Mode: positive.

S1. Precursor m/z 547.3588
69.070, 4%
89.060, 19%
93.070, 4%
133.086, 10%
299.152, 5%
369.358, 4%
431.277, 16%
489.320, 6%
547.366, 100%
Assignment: Small ions: 133.086 C6H13O3+, 93.070 C7H9+, 89.060 C4H9O2+, 69.070 C5H9+. Often a marker: 133.086 (polyethylene glycol unit), 89.060 (polyethylene glycol unit); isomers are possible. No formula scored well. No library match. Eluted at 287 s.

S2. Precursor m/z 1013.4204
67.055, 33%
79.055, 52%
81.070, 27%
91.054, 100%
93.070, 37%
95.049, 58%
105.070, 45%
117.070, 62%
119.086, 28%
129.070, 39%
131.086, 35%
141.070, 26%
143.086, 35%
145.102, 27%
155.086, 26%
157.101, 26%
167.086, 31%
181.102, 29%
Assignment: Small ions: 157.101 C12H13+, 155.086 C12H11+, 145.102 C11H13+, 143.086 C11H11+, 141.070 C11H9+, 131.086 C10H11+, 129.070 C10H9+, 119.086 C9H11+, 117.070 C9H9+, 105.070 C8H9+, 95.049 C6H7O+, 93.070 C7H9+, 91.054 C7H7+, 81.070 C6H9+, 79.055 C6H7+, 67.055 C5H7+. Often a marker: 91.054 (benzyl or tropylium); isomers are possible. No formula scored well. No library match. Eluted at 288 s.

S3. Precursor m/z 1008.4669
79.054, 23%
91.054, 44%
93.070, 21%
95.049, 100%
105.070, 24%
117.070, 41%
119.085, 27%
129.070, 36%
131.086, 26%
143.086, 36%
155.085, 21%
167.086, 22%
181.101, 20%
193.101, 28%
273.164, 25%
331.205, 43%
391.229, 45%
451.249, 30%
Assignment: Small ions: 155.085 C12H11+, 143.086 C11H11+, 131.086 C10H11+, 129.070 C10H9+, 119.085 C9H11+, 117.070 C9H9+, 105.070 C8H9+, 95.049 C6H7O+, 93.070 C7H9+, 91.054 C7H7+, 79.054 C6H7+. Often a marker: 91.054 (benzyl or tropylium); isomers are possible. No formula scored well. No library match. Eluted at 289 s.

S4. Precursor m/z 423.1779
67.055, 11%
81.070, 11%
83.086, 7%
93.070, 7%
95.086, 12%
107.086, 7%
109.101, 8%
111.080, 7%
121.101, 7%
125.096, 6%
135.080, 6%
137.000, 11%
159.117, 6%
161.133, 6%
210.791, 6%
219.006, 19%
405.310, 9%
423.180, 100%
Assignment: Best ion formula, uncertain: C23H28NaO6+. (p = 0.79). Eluted at 290 s.
Annotated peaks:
  m/z 67.055 C5H7+
  m/z 81.070 C6H9+
  m/z 83.086 C6H11+
  m/z 93.070 C7H9+
  m/z 95.086 C7H11+
  m/z 107.086 C8H11+
  m/z 109.101 C8H13+
  m/z 111.080 C7H11O+
  m/z 121.101 C9H13+
  m/z 125.096 C8H13O+
  m/z 135.080 C9H11O+
  m/z 159.117 C12H15+
  m/z 161.133 C12H17+
  m/z 423.180 C23H28NaO6+ (precursor)

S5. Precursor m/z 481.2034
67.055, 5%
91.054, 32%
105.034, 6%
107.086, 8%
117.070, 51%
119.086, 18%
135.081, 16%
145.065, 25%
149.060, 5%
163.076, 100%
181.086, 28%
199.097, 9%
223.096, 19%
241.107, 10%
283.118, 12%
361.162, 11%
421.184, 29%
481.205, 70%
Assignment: Neutral losses: C2H4O2 to 421.184. Tentative formulas, best first: C19H33N2O12+ 0.85. If right, neutral C19H32N2O12, [M+H]+. Assuming C19H33N2O12+: assigned ions: 421.184 C17H29N2O10+, 361.162 C15H25N2O8+, 283.118 C14H19O6+, 241.107 C12H17O5+, 223.096 C12H15O4+, 199.097 C10H15O4+, 181.086 C10H13O3+, 163.076 C10H11O2+, 149.060 C9H9O2+, 145.065 C10H9O+, 135.081 C9H11O+, 119.086 C9H11+, 117.070 C9H9+, 107.086 C8H11+, 105.034 C7H5O+, 91.054 C7H7+, 67.055 C5H7+. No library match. Eluted at 290 s.

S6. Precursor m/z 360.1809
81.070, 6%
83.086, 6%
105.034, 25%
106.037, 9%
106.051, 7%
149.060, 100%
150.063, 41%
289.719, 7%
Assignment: Best ion formula, uncertain: C20H26NO5+. (p = 0.53). Eluted at 292 s.
Annotated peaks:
  m/z 81.070 C6H9+
  m/z 83.086 C6H11+
  m/z 105.034 C7H5O+
  m/z 106.051 C3H8NO3+
  m/z 149.060 C9H9O2+

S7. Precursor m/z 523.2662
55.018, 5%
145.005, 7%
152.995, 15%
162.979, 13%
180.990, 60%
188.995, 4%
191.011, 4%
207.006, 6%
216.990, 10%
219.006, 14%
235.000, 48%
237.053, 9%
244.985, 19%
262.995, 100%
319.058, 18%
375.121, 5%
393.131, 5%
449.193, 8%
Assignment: Best ion formula, uncertain: C24H44O10P+. (p = 0.57). Eluted at 294 s.
Annotated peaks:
  m/z 55.018 C3H3O+
  m/z 145.005 C5H6O3P+
  m/z 152.995 C3H6O5P+
  m/z 162.979 C4H4O5P+
  m/z 180.990 C4H6O6P+
  m/z 188.995 C6H6O5P+
  m/z 191.011 C6H8O5P+
  m/z 207.006 C6H8O6P+
  m/z 216.990 C7H6O6P+
  m/z 219.006 C7H8O6P+
  m/z 235.000 C7H8O7P+
  m/z 237.053 C8H14O6P+
  m/z 244.985 C8H6O7P+
  m/z 262.995 C8H8O8P+
  m/z 393.131 C16H26O9P+
  m/z 449.193 C20H34O9P+
Candidates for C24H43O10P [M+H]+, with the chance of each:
  CCCCOC(=O)CC(C(=O)OCCCC)P(=O)(O)C(CC(=O)OCCCC)C(=O)OCCCC (in silico), p=0.22
  not listed, p=0.78

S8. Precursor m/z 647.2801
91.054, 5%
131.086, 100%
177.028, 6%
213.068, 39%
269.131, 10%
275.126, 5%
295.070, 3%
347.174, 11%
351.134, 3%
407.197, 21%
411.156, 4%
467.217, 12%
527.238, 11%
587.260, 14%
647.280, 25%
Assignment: Neutral losses: C2H4O2 to 587.260, C6H12O6 to 467.217. Small ions: 131.086 C10H11+. Tentative formulas, best first: C28H49NaO13P+ 0.08. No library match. Eluted at 294 s.

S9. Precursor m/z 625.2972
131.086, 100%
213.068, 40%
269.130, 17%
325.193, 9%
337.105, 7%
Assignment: Small ions: 131.086 C10H11+. Tentative formulas, best first: C33H46NaO10+ 0.21. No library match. Eluted at 294 s.

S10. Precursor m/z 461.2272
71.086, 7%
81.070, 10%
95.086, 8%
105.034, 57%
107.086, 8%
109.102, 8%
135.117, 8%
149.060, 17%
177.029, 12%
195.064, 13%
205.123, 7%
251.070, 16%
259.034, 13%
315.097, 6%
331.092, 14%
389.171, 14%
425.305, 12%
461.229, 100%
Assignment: Best ion formula, uncertain: C20H39NaO8P+. Another ion of the same compound would help confirm this. (p = 0.53). Eluted at 298 s.
Annotated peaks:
  m/z 71.086 C5H11+
  m/z 81.070 C6H9+
  m/z 95.086 C7H11+
  m/z 105.034 C7H5O+
  m/z 107.086 C8H11+
  m/z 109.102 C8H13+
  m/z 135.117 C10H15+
  m/z 149.060 C9H9O2+
  m/z 177.029 C4H11NaO4P+
  m/z 195.064 C8H12NaO4+
  m/z 205.123 C13H17O2+
  m/z 259.034 C8H13NaO6P+
  m/z 315.097 C12H21NaO6P+
  m/z 331.092 C12H21NaO7P+
  m/z 389.171 C16H31NaO7P+
  m/z 461.229 C20H39NaO8P+ (precursor)

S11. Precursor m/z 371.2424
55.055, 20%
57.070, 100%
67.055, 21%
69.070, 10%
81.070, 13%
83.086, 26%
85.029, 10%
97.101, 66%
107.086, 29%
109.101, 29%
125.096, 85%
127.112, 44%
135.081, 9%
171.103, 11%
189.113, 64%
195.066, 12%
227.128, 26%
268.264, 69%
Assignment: Best ion formula, uncertain: C20H35O6+. (p = 0.88). Eluted at 299 s.
Annotated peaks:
  m/z 55.055 C4H7+
  m/z 57.070 C4H9+
  m/z 67.055 C5H7+
  m/z 69.070 C5H9+
  m/z 81.070 C6H9+
  m/z 83.086 C6H11+
  m/z 85.029 C4H5O2+
  m/z 97.101 C7H13+
  m/z 107.086 C8H11+
  m/z 109.101 C8H13+
  m/z 125.096 C8H13O+
  m/z 127.112 C8H15O+
  m/z 135.081 C9H11O+
  m/z 171.103 C9H15O3+
  m/z 189.113 C9H17O4+
  m/z 195.066 C10H11O4+
  m/z 227.128 C12H19O4+

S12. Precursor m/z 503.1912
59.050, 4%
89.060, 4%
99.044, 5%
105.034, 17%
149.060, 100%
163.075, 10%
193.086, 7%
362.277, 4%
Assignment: Likely formula C26H30O10 ([M+H]+, ion C26H31O10+). (p = 0.80). Eluted at 300 s.
Annotated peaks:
  m/z 99.044 C5H7O2+
  m/z 105.034 C7H5O+
  m/z 149.060 C9H9O2+
  m/z 163.075 C10H11O2+
  m/z 193.086 C11H13O3+
Candidates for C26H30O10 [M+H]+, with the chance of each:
  O=C(CCC(=O)OCCOCCOC(=O)c1ccccc1)OCCOCCOC(=O)c1ccccc1 (in silico), p=0.16
  not listed, p=0.84

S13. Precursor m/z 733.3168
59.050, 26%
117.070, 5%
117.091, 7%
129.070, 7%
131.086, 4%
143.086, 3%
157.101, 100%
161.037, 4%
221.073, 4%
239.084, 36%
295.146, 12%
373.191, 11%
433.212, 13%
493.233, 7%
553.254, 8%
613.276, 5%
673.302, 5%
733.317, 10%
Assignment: Small ions: 157.101 C12H13+, 129.070 C10H9+, 117.091 C6H13O2+, 59.050 C3H7O+. No formula scored well. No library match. Eluted at 300 s.

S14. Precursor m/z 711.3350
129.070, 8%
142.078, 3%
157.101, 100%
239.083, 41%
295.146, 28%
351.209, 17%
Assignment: Small ions: 157.101 C12H13+, 129.070 C10H9+. Tentative formulas, best first: C32H56O15P+ 0.28. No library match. Eluted at 300 s.

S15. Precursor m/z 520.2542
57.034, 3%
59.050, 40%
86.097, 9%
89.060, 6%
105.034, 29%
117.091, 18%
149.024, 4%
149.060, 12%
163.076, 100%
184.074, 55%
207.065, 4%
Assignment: Tentative formulas, best first: C27H38NO9+ 0.87. Assuming C27H38NO9+: fragments: 163.076 C10H11O2+, 149.060 C9H9O2+, 149.024 C8H5O3+, 117.091 C6H13O2+, 105.034 C7H5O+, 89.060 C4H9O2+, 59.050 C3H7O+. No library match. Eluted at 303 s.

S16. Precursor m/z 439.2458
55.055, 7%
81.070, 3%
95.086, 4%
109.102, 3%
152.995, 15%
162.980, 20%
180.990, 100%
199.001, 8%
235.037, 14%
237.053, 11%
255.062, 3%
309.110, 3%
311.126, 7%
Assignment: Likely formula C20H39O8P ([M+H]+, ion C20H40O8P+). (p = 0.79). Eluted at 305 s.
Annotated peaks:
  m/z 55.055 C4H7+
  m/z 152.995 C3H6O5P+
  m/z 162.980 C4H4O5P+
  m/z 180.990 C4H6O6P+
  m/z 199.001 C4H8O7P+
  m/z 235.037 C8H12O6P+
  m/z 237.053 C8H14O6P+
  m/z 311.126 C12H24O7P+
Candidates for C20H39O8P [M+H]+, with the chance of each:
  CCCCOC(=O)C(CC(=O)OCCCCO)P(=O)(OCCCC)OCCCC (in silico), p=0.12
  CCCCOC(=O)C(CC(=O)OCC(O)CC)P(=O)(OCCCC)OCCCC (in silico), p=0.03
  not listed, p=0.85

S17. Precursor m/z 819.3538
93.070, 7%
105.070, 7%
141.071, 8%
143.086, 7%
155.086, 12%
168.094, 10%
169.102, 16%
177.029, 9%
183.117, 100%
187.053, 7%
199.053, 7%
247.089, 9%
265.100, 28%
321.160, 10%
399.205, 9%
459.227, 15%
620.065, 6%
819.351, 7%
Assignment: Small ions: 169.102 C13H13+, 155.086 C12H11+, 143.086 C11H11+, 141.071 C11H9+, 105.070 C8H9+, 93.070 C7H9+. No formula scored well. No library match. Eluted at 307 s.

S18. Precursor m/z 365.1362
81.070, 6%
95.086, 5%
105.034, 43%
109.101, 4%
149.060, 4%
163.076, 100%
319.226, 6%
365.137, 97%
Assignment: [M+Na]+ of C20H22O5; best candidate, uncertain: Di(propylene glycol) dibenzoate, CC(COCC(C)OC(=O)c1ccccc1)OC(=O)c1ccccc1. (p = 0.54). Eluted at 307 s.
Annotated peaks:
  m/z 81.070 C6H9+
  m/z 95.086 C7H11+
  m/z 105.034 C7H5O+
  m/z 109.101 C8H13+
  m/z 149.060 C9H9O2+
  m/z 163.076 C10H11O2+
  m/z 365.137 C20H22NaO5+ (precursor)
Candidates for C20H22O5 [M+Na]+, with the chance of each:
  Di(propylene glycol) dibenzoate, CC(COCC(C)OC(=O)c1ccccc1)OC(=O)c1ccccc1, p=0.54
  3-(3-benzoyloxypropoxy)propyl benzoate, O=C(OCCCOCCCOC(=O)c1ccccc1)c1ccccc1, p=0.07
  not listed, p=0.39

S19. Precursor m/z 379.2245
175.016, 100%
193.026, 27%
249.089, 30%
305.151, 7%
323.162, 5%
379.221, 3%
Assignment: Tentative formulas, best first: C18H36O6P+ 0.67; C23H32NaO3+ 0.12. If right, neutral C18H35O6P, [M+H]+. Assuming C18H36O6P+: assigned ions: 323.162 C14H28O6P+, 305.151 C14H26O5P+, 249.089 C10H18O5P+, 193.026 C6H10O5P+, 175.016 C6H8O4P+. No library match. Eluted at 307 s.

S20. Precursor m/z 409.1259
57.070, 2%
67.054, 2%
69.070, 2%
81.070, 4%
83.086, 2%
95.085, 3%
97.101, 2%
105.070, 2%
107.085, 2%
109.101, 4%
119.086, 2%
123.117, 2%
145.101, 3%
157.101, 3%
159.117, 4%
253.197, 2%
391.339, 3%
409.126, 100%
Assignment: Best ion formula, uncertain: C21H22NaO7+. (p = 0.61). Eluted at 308 s.
Annotated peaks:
  m/z 57.070 C4H9+
  m/z 67.054 C5H7+
  m/z 69.070 C5H9+
  m/z 81.070 C6H9+
  m/z 83.086 C6H11+
  m/z 95.085 C7H11+
  m/z 97.101 C7H13+
  m/z 105.070 C8H9+
  m/z 107.085 C8H11+
  m/z 109.101 C8H13+
  m/z 119.086 C9H11+
  m/z 123.117 C9H15+
  m/z 145.101 C11H13+
  m/z 157.101 C12H13+
  m/z 159.117 C12H15+
  m/z 409.126 C21H22NaO7+ (precursor)

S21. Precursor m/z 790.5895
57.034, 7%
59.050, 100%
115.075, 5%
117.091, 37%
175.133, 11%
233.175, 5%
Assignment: Likely CC(O)COC(C)COC(C)COC(C)COC(C)COC(C)COC(C)COC(C)COC(C)COC(C)COC(C)COC(C)COC(C)CO (C39H80O14, [M+NH4]+). Class: Organooxygen compounds. (p = 0.77). Eluted at 311 s.
Annotated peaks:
  m/z 57.034 C3H5O+
  m/z 59.050 C3H7O+
  m/z 115.075 C6H11O2+
  m/z 117.091 C6H13O2+
  m/z 175.133 C9H19O3+
  m/z 233.175 C12H25O4+
Candidates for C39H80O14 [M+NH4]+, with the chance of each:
  CC(O)COC(C)COC(C)COC(C)COC(C)COC(C)COC(C)COC(C)COC(C)COC(C)COC(C)COC(C)COC(C)CO, p=0.77
  not listed, p=0.23

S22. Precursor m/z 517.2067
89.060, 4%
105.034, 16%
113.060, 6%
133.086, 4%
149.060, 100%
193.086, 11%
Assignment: Best ion formula, uncertain: C27H33O10+. Class: Benzene and substituted derivatives. (p = 0.90). Eluted at 311 s.
Annotated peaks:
  m/z 89.060 C4H9O2+
  m/z 105.034 C7H5O+
  m/z 113.060 C6H9O2+
  m/z 149.060 C9H9O2+
  m/z 193.086 C11H13O3+
Candidates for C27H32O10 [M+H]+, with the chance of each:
  O=C(CCCC(=O)OCCOCCOC(=O)c1ccccc1)OCCOCCOC(=O)c1ccccc1 (in silico), p=0.15
  CC(C)(C(=O)OCCOCCOC(=O)c1ccccc1)C(=O)OCCOCCOC(=O)c1ccccc1 (in silico), p=0.03
  not listed, p=0.82

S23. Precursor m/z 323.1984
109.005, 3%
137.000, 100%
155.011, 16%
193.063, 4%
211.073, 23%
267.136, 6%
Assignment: Likely butyl 3-dibutoxyphosphorylpropanoate, CCCCOC(=O)CCP(=O)(OCCCC)OCCCC (C15H31O5P, [M+H]+). Class: Organic phosphonic acids and derivatives. (p = 0.73). Eluted at 312 s.
Annotated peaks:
  m/z 137.000 C3H6O4P+
  m/z 155.011 C3H8O5P+
  m/z 193.063 C7H14O4P+
  m/z 211.073 C7H16O5P+
  m/z 267.136 C11H24O5P+
Candidates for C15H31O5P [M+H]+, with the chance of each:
  butyl 3-dibutoxyphosphorylpropanoate, CCCCOC(=O)CCP(=O)(OCCCC)OCCCC, p=0.73
  not listed, p=0.27

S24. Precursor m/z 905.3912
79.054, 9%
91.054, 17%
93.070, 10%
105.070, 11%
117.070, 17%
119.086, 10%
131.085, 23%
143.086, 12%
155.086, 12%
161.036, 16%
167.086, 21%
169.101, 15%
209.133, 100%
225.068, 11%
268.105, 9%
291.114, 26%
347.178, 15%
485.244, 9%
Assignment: Small ions: 169.101 C13H13+, 155.086 C12H11+, 143.086 C11H11+, 131.085 C10H11+, 119.086 C9H11+, 117.070 C9H9+, 105.070 C8H9+, 93.070 C7H9+, 91.054 C7H7+, 79.054 C6H7+. Often a marker: 91.054 (benzyl or tropylium); isomers are possible. No formula scored well. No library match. Eluted at 312 s.

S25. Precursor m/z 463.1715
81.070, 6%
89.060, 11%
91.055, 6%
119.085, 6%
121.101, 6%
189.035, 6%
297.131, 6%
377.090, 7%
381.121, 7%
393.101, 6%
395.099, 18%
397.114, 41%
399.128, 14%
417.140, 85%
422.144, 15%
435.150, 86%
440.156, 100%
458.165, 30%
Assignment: Small ions: 121.101 C9H13+, 119.085 C9H11+, 91.055 C7H7+, 89.060 C4H9O2+, 81.070 C6H9+. No formula scored well. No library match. Eluted at 312 s.

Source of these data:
Organism or sample type: Homo sapiens
Mass spectrometer: Q Exactive
Clinical group: Staphylococcus aureus device infection
Treatment: bacteriophage therapy with antibiotics
Time: day 13
Extract: ethanol-water (1:1)
Material: skin swab
Method: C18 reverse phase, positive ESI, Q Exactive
Study: Bacteriophage
MassIVE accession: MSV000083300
